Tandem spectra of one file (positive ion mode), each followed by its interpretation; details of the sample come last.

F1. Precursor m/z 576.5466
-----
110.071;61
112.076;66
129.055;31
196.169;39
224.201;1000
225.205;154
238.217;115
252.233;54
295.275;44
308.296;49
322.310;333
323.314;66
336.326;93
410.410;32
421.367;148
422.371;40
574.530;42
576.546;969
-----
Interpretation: Candidate ion formulas, none certain: C36H70N3O2+ (score 0.36, explains 74%). Low-mass fragments fit 112.076 C6H10NO+, 110.071 C5H8N3+. RT 14.4 min.

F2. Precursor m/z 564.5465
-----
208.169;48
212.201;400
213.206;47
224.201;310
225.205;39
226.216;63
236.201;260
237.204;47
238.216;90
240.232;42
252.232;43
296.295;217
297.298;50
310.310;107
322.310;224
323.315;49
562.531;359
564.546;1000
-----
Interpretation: Candidate ion formulas, none certain: C35H70N3O2+ (score 0.19, explains 69%). RT 14.4 min.

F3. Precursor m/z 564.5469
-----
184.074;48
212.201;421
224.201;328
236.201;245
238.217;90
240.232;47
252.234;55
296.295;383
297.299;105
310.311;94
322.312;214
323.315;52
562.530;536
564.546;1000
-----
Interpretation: Candidate ion formulas, none certain: C35H70N3O2+ (score 0.23, explains 86%). RT 14.4 min.

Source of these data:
Sample origin: Suberea (sponge)
Setting: Solomon Islands
Extract: dichloromethane-methanol (1:1)
Method: C18 reversed phase, positive ESI, Bruker ImpactII Qq-TOF
Material: frozen sponge tissue
Study: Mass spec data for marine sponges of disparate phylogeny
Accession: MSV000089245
